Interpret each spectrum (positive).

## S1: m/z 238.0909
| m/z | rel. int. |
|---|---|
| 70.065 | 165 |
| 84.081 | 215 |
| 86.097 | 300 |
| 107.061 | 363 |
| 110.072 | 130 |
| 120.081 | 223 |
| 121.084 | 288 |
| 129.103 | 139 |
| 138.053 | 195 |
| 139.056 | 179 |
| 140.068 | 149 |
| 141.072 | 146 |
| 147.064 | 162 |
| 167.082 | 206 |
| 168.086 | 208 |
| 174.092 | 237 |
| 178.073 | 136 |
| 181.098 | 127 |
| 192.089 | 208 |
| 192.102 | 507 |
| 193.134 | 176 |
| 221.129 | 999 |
Low-mass fragments fit 120.081 C8H10N+, 110.072 C5H8N3+, 86.097 C5H12N+, 84.081 C5H10N+, 70.065 C4H8N+. Energy setting: 30.

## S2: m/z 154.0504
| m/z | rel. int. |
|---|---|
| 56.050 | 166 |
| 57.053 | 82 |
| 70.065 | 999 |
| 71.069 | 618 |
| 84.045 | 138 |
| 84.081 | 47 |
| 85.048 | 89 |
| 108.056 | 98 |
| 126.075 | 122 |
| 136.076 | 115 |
Tentative composition C7H8NO3+. (p = 0.74). Energy setting: 40.
Fragment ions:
- 56.050 C3H6N+
- 70.065 C4H8N+
- 84.045 C4H6NO+

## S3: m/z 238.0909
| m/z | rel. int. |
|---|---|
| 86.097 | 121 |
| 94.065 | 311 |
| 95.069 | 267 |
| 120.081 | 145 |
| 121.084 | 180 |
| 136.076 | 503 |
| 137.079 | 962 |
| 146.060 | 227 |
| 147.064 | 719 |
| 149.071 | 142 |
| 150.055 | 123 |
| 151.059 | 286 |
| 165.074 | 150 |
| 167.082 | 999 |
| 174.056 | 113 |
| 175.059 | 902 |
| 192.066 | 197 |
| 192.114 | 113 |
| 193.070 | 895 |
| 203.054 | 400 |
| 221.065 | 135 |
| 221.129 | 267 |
The ion is C11H13N2O4+. The selected precursor is its M+1 isotope peak. Energy setting: 30.

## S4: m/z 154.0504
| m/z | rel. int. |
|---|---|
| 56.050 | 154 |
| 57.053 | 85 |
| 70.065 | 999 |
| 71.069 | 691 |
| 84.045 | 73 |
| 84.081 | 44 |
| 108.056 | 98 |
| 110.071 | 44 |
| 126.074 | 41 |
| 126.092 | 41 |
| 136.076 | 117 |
Tentative composition C7H8NO3+. (p = 0.74). Energy setting: 40.
Fragment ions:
- 56.050 C3H6N+
- 70.065 C4H8N+
- 84.045 C4H6NO+

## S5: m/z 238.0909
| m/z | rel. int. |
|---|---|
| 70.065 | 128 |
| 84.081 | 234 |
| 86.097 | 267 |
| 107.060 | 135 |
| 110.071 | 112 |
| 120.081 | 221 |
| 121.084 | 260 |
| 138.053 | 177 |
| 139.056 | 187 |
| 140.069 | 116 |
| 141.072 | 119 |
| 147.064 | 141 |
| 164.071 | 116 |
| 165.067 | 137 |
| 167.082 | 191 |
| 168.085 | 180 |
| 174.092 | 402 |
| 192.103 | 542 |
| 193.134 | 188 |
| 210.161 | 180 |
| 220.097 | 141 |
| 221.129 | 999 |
Low-mass fragments fit 120.081 C8H10N+, 110.071 C5H8N3+, 86.097 C5H12N+, 84.081 C5H10N+, 70.065 C4H8N+. Energy setting: 30.

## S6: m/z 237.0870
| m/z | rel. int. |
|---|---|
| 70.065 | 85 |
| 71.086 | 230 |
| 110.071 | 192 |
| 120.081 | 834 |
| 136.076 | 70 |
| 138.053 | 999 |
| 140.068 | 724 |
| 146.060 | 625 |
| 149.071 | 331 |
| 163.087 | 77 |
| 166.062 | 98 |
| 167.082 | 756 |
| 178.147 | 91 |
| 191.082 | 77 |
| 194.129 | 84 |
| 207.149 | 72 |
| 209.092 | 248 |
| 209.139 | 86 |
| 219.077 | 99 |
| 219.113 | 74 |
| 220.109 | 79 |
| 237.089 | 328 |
Tentative composition C11H13N2O4+. (p = 0.55). Energy setting: 30.
Candidates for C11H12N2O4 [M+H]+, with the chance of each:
- NC(=O)C(=O)NC(Cc1ccccc1)C(=O)O (in silico) (0.11)
- not listed (0.89)
Fragment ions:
- 70.065 C4H8N+
- 120.081 C8H10N+
- 136.076 C8H10NO+
- 146.060 C9H8NO+
- 149.071 C8H9N2O+
- 163.087 C9H11N2O+
- 167.082 C8H11N2O2+
- 191.082 C10H11N2O2+
- 209.092 C10H13N2O3+
- 219.077 C11H11N2O3+
- 237.089 C11H13N2O4+ (precursor)

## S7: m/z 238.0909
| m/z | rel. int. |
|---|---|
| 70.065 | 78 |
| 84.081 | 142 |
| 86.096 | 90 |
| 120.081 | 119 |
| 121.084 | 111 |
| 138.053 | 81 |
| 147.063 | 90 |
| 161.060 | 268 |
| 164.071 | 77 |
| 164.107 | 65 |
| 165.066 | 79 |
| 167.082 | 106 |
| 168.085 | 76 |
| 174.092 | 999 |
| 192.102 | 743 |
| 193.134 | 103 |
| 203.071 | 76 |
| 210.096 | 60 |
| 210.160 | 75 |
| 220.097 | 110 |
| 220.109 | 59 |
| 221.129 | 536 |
Low-mass fragments fit 164.107 C10H14NO+, 120.081 C8H10N+, 86.096 C5H12N+, 84.081 C5H10N+, 70.065 C4H8N+. Energy setting: 30.

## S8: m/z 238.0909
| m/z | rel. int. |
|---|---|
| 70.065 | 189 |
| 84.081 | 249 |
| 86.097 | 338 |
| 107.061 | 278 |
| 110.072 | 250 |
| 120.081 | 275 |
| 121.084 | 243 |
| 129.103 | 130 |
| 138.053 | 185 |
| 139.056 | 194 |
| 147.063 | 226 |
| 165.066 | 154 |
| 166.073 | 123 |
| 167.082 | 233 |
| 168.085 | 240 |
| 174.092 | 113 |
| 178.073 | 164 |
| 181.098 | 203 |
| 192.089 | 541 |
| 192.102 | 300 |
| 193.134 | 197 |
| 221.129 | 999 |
Tentative composition C11H13N2O4+. The selected precursor is its M+1 isotope peak. Energy setting: 30.

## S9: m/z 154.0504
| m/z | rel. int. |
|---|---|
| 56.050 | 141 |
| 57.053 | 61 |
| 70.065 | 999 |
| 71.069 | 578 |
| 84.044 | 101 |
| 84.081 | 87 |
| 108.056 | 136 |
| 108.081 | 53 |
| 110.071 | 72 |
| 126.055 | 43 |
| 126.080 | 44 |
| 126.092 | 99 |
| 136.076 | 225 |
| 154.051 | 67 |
Tentative composition C7H8NO3+. (p = 0.74). Energy setting: 40.
Fragment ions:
- 56.050 C3H6N+
- 70.065 C4H8N+
- 84.044 C4H6NO+
- 126.055 C6H8NO2+
- 154.051 C7H8NO3+ (precursor)

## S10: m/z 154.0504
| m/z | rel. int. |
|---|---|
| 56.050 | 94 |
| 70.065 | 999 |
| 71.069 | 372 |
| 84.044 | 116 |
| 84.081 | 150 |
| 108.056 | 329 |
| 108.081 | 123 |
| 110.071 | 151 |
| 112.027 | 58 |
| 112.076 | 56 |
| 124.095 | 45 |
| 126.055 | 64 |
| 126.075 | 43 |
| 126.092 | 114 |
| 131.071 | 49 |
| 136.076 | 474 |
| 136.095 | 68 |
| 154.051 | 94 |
Tentative composition C7H8NO3+. Energy setting: 40.

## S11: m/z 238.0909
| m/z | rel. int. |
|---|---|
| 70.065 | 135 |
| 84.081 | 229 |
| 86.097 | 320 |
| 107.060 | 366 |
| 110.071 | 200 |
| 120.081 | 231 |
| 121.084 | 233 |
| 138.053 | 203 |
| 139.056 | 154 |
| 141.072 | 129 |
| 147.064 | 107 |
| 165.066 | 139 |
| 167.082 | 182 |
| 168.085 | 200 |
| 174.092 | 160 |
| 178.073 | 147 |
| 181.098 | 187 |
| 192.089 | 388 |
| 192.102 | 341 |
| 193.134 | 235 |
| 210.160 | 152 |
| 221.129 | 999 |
Low-mass fragments fit 120.081 C8H10N+, 110.071 C5H8N3+, 86.097 C5H12N+, 84.081 C5H10N+, 70.065 C4H8N+. Energy setting: 30.

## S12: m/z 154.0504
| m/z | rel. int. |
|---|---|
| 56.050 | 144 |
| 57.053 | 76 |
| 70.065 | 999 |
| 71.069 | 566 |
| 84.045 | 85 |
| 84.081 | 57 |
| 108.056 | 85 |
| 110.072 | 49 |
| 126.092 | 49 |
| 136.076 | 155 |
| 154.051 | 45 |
Tentative composition C7H8NO3+. (p = 0.74). Energy setting: 40.
Fragment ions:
- 56.050 C3H6N+
- 70.065 C4H8N+
- 84.045 C4H6NO+
- 154.051 C7H8NO3+ (precursor)

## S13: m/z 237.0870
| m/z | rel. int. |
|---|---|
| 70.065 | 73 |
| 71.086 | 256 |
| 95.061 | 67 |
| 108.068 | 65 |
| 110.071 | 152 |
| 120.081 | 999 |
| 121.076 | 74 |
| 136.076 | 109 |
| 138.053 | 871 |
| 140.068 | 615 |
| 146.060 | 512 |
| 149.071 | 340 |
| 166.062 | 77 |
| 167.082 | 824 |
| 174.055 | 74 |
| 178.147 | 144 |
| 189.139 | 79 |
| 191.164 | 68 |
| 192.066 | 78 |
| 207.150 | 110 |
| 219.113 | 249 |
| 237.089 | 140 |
Tentative composition C11H13N2O4+. (p = 0.55). Energy setting: 30.
Candidates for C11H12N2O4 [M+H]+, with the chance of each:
- NC(=O)C(=O)NC(Cc1ccccc1)C(=O)O (in silico) (0.11)
- not listed (0.89)
Fragment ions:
- 70.065 C4H8N+
- 95.061 C5H7N2+
- 120.081 C8H10N+
- 121.076 C7H9N2+
- 136.076 C8H10NO+
- 146.060 C9H8NO+
- 149.071 C8H9N2O+
- 167.082 C8H11N2O2+
- 174.055 C10H8NO2+
- 192.066 C10H10NO3+
- 237.089 C11H13N2O4+ (precursor)

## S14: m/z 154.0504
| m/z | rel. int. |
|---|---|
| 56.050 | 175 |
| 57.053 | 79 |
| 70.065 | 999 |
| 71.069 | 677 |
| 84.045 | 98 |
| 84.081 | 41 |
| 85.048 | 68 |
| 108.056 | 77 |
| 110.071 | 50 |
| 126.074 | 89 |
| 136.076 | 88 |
Tentative composition C7H8NO3+. (p = 0.74). Energy setting: 40.
Fragment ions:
- 56.050 C3H6N+
- 70.065 C4H8N+
- 84.045 C4H6NO+

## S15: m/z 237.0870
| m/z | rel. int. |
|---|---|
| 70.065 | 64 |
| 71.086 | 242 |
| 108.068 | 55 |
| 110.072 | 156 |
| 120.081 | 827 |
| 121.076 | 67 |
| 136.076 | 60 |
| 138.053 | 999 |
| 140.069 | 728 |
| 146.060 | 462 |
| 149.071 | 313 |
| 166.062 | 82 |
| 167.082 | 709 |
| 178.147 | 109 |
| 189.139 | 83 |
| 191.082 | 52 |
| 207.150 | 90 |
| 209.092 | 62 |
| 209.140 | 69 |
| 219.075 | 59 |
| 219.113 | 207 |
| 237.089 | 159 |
Tentative composition C11H13N2O4+. Energy setting: 30.

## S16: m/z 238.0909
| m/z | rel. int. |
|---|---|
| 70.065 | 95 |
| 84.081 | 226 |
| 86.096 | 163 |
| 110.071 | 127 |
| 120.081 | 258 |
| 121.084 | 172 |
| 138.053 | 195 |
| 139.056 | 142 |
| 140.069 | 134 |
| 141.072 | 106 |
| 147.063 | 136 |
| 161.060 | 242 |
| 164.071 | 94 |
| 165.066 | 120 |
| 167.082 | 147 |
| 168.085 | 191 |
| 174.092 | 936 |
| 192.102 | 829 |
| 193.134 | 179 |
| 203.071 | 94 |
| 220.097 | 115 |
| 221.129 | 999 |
Low-mass fragments fit 120.081 C8H10N+, 110.071 C5H8N3+, 86.096 C5H12N+, 84.081 C5H10N+, 70.065 C4H8N+. Energy setting: 30.

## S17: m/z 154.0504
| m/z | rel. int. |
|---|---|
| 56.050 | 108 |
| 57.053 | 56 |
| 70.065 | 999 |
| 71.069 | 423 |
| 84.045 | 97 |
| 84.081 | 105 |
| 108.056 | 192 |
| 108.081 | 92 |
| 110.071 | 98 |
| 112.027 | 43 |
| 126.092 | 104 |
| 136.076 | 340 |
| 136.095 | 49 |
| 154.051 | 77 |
Tentative composition C7H8NO3+. Energy setting: 40.

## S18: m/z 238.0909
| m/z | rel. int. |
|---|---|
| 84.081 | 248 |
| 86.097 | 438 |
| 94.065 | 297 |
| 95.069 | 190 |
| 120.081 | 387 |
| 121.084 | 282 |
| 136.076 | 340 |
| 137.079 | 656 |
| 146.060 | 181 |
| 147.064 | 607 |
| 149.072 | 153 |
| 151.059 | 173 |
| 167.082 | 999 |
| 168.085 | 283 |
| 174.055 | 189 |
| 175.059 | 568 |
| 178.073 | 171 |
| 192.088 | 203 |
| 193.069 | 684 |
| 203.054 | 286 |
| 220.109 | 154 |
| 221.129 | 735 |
The ion is C11H13N2O4+. The selected precursor is its M+1 isotope peak. Energy setting: 30.

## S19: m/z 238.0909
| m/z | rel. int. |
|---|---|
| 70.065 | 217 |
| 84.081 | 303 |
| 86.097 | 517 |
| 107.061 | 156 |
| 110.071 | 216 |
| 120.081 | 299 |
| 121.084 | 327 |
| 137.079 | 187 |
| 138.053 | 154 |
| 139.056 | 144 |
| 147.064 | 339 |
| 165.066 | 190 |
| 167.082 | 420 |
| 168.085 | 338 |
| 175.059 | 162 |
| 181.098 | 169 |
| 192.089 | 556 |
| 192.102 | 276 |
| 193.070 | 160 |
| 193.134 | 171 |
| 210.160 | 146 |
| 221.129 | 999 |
Tentative composition C11H13N2O4+. The selected precursor is its M+1 isotope peak. Energy setting: 30.

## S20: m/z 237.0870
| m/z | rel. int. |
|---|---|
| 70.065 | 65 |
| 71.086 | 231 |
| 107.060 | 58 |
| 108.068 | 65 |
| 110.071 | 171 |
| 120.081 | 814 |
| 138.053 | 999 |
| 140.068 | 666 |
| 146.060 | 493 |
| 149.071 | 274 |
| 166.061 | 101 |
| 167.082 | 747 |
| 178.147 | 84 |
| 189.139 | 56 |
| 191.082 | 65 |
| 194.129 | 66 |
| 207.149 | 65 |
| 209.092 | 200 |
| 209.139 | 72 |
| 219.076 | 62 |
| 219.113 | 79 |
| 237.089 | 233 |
Tentative composition C11H13N2O4+. (p = 0.55). Energy setting: 30.
Candidates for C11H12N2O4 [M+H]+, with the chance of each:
- NC(=O)C(=O)NC(Cc1ccccc1)C(=O)O (in silico) (0.11)
- not listed (0.89)
Fragment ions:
- 70.065 C4H8N+
- 107.060 C6H7N2+
- 120.081 C8H10N+
- 146.060 C9H8NO+
- 149.071 C8H9N2O+
- 167.082 C8H11N2O2+
- 191.082 C10H11N2O2+
- 209.092 C10H13N2O3+
- 219.076 C11H11N2O3+
- 237.089 C11H13N2O4+ (precursor)

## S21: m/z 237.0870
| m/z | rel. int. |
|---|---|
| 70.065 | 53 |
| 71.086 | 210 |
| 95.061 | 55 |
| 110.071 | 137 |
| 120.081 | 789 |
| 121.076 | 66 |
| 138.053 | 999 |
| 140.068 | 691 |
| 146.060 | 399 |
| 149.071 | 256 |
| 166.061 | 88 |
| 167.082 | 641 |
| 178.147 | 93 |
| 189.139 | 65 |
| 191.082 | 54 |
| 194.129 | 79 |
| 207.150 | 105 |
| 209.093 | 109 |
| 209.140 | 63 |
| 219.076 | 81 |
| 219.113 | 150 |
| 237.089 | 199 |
Tentative composition C11H13N2O4+. Energy setting: 30.

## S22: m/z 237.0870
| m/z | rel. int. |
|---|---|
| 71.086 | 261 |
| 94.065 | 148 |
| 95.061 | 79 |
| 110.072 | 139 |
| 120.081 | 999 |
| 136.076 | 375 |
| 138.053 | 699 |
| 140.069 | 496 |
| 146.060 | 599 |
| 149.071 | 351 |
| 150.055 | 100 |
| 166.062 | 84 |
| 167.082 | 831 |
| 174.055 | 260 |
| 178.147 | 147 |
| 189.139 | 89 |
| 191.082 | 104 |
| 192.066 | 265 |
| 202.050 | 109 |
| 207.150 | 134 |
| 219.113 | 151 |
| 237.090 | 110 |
Ion C11H13N2O4+, likely [M+H]+ of C11H12N2O4; structure open. (p = 0.79). Energy setting: 30.
Candidates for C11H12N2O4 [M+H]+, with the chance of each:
- Formylkynurenine, NC(CC(=O)c1ccccc1NC=O)C(=O)O (0.21)
- 4-(2-aminophenyl)-2-formamido-4-oxobutanoic acid, Nc1ccccc1C(=O)CC(NC=O)C(=O)O (0.04)
- not listed (0.75)
Fragment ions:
- 94.065 C6H8N+
- 95.061 C5H7N2+
- 120.081 C8H10N+
- 136.076 C8H10NO+
- 146.060 C9H8NO+
- 149.071 C8H9N2O+
- 150.055 C8H8NO2+
- 167.082 C8H11N2O2+
- 174.055 C10H8NO2+
- 191.082 C10H11N2O2+
- 192.066 C10H10NO3+
- 202.050 C11H8NO3+
- 237.090 C11H13N2O4+ (precursor)

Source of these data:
Sample origin: Bacteroides uniformis
MS platform: Thermo Orbitrap Exploris 480
Strain: strain D6
Medium: tryptic soy broth
Material: culture supernatant
Run details: sample source: Human gut bacteria; condition: MECFS; chromatography: Reversed phase; CORTECS UPLC T3 (50 x 2.1mm, 1.6um)
Data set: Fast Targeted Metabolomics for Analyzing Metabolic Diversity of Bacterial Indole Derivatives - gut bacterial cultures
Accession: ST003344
